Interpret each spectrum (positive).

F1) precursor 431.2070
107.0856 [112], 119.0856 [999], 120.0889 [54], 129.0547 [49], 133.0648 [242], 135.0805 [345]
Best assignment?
Tentative composition C24H31O7+. Estimated probability 0.58. It comes off at 288 s.

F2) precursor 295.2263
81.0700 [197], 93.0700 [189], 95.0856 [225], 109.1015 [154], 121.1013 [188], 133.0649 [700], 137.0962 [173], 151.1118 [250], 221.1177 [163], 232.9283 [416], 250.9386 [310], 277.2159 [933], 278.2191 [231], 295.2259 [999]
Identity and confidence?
Precursor loses H2O to 277.2159. Tentative composition C18H31O3+. Estimated probability 0.80. It comes off at 288 s.

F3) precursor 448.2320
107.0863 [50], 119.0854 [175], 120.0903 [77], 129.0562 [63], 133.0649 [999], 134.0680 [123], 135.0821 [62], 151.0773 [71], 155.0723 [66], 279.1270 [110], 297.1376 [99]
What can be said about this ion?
Likely formula C24H30O7 ([M+NH4]+, ion C24H34NO7+). Estimated probability 0.76. It comes off at 289 s.

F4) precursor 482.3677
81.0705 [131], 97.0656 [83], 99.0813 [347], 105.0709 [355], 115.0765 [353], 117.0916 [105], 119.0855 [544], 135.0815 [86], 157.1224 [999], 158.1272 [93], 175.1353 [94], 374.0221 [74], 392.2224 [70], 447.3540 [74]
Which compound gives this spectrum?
Likely formula C24H48O8 ([M+NH4]+, ion C24H52NO8+). Class: Organooxygen compounds. Estimated probability 0.84. It comes off at 289 s.
Candidates for C24H48O8 [M+NH4]+, with the chance of each: 18% C=CCOCC(C)OCC(C)OCC(C)OCC(C)OCC(C)OCC(C)OCC(C)O (in silico) | 3% C=CCOC(C)COC(C)COC(C)COC(C)COC(C)COC(C)COC(C)CO (in silico) | 79% none of these

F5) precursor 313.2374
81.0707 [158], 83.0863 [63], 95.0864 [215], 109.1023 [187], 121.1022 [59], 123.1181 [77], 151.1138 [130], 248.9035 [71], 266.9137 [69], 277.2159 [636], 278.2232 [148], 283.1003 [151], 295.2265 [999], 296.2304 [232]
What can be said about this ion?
Precursor loses H2O to 295.2265, 2 H2O to 277.2159. Likely formula C18H32O4 ([M+H]+, ion C18H33O4+). Estimated probability 0.75. It comes off at 289 s.

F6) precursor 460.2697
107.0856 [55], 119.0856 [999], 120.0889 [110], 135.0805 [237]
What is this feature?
Likely formula C26H34O6 ([M+NH4]+, ion C26H38NO6+). This scan alone may not settle the call. Estimated probability 0.73. It comes off at 290 s.

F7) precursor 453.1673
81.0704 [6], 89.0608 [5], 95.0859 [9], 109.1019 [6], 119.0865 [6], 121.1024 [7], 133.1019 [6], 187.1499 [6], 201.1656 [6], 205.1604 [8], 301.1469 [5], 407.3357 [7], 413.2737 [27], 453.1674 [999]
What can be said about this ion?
Tentative composition C24H30KO6+. This scan alone may not settle the call. It comes off at 291 s.

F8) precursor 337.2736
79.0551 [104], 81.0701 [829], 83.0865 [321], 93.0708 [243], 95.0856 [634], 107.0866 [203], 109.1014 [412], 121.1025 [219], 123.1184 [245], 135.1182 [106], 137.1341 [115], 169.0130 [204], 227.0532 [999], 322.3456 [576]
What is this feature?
Small ions: 109.1014 C8H13+, 95.0856 C7H11+, 81.0701 C6H9+, 79.0551 C6H7+. No confident formula. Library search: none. It comes off at 292 s.

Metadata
Source: Zea mays with Bacillus subtilis
Instrument: Q-Exactive
Preparation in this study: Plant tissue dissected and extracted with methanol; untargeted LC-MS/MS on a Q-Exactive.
Treatment: Bacillus subtilis inoculation
Extract: methanol
Material: corn plant tissue
Study: Corn-Bacillus Interaction V
Tags: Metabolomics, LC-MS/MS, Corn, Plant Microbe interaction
